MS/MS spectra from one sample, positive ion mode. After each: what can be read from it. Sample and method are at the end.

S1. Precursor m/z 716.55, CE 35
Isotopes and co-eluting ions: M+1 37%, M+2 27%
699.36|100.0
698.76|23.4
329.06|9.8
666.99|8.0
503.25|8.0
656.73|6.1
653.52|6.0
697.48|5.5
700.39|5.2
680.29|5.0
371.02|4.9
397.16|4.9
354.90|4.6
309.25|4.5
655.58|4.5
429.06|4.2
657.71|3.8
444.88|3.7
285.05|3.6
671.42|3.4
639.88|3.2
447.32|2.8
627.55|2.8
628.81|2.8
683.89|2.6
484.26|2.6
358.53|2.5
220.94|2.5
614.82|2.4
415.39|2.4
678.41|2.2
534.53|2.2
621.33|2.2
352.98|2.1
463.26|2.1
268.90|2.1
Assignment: Ion formula probably C36H78NO12+. The call may need more than this one scan. It comes off at 104.2 min.

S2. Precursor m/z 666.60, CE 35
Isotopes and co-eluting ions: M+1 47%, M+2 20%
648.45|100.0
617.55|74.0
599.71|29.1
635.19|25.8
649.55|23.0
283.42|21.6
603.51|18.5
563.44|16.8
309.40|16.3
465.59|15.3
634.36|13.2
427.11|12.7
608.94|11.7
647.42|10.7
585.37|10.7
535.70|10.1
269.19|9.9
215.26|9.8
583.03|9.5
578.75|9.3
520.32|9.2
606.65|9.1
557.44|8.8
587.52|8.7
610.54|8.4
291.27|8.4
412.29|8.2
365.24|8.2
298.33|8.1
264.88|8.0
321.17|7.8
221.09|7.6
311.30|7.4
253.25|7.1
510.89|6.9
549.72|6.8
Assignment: Ion formula probably C41H80NO5+. The call may need more than this one scan. It comes off at 104.6 min.

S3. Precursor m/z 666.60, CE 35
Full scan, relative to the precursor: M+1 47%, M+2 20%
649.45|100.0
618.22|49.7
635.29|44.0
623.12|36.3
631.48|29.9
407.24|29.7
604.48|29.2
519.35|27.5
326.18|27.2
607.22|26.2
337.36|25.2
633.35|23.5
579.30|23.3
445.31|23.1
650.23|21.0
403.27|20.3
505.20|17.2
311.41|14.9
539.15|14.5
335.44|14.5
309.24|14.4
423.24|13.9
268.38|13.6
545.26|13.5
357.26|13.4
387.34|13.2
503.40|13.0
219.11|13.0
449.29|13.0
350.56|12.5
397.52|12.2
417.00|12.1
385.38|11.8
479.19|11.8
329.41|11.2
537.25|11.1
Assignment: Ion formula probably C41H80NO5+. The call may need more than this one scan. It comes off at 104.6 min.

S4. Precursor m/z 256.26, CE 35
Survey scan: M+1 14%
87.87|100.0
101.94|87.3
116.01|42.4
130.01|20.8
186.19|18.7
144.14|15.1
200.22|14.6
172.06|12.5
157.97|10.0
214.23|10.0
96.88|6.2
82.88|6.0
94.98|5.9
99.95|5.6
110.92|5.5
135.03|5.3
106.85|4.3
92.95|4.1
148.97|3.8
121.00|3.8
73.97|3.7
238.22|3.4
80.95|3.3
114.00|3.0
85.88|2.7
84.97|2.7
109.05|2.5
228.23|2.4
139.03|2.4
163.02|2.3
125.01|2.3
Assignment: Ion formula probably C16H34NO+. The call may need more than this one scan. It comes off at 104.5 min.

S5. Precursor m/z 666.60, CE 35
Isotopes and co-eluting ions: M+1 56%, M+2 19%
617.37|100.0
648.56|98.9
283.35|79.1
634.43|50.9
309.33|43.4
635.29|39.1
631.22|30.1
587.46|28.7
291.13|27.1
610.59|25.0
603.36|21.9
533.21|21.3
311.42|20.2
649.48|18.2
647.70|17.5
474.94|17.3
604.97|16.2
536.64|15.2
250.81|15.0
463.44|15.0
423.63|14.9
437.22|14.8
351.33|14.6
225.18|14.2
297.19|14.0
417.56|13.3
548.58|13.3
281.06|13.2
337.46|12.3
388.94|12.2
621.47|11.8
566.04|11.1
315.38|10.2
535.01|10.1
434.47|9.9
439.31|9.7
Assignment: Ion formula probably C41H80NO5+. The call may need more than this one scan. It comes off at 104.6 min.

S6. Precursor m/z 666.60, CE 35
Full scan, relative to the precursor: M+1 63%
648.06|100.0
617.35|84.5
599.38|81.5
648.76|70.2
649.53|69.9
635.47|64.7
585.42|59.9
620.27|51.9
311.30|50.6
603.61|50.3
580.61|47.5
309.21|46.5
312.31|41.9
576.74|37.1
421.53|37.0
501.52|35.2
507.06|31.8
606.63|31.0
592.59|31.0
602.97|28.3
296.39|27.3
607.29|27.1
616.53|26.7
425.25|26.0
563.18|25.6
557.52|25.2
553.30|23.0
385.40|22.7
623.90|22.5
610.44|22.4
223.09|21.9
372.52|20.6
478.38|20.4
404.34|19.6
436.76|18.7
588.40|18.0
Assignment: Ion formula probably C41H80NO5+. The call may need more than this one scan. It comes off at 104.2 min.

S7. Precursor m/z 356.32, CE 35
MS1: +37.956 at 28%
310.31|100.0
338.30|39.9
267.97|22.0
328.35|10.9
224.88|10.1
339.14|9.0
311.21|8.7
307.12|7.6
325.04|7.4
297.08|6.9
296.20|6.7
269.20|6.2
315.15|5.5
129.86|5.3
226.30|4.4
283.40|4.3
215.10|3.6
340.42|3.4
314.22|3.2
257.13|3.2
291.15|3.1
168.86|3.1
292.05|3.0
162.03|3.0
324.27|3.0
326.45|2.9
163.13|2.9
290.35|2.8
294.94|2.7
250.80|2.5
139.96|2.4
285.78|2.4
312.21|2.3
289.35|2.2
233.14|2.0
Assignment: Ion formula probably C21H42NO3+. The call may need more than this one scan. It comes off at 104.0 min.

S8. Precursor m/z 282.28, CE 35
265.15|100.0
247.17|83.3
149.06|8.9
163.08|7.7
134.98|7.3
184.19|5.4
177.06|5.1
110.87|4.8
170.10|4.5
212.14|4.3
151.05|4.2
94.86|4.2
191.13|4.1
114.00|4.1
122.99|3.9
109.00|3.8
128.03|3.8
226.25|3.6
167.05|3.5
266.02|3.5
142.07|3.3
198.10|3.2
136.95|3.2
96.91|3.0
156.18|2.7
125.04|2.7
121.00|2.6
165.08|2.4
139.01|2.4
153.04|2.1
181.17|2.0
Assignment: Ion formula probably C18H36NO+. The call may need more than this one scan. It comes off at 104.8 min.

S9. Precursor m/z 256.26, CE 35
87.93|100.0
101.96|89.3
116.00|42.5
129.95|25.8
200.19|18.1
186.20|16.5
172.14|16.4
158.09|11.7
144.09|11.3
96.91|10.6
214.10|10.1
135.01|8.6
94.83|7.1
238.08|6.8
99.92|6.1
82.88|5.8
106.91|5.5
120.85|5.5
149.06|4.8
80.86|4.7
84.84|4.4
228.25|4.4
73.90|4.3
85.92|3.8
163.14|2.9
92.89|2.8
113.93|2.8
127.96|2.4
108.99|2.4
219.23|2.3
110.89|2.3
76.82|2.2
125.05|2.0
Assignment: Ion formula probably C16H34NO+. The call may need more than this one scan. It comes off at 104.4 min.

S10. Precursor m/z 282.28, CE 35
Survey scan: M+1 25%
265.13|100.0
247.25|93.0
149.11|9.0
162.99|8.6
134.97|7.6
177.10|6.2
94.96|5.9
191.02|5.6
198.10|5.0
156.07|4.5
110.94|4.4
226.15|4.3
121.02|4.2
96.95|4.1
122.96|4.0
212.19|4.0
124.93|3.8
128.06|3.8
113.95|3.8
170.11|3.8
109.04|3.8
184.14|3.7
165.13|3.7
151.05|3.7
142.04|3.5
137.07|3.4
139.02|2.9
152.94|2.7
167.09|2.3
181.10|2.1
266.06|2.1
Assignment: Ion formula probably C18H36NO+. The call may need more than this one scan. It comes off at 104.9 min.

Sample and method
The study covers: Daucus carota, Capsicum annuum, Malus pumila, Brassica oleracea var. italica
Instrument: LTQ-FT (Thermo Fisher Scientific)
Run details: organism: Daucus carota; tissue: root; isolate: KDRI2022_SE62_KP004
Title: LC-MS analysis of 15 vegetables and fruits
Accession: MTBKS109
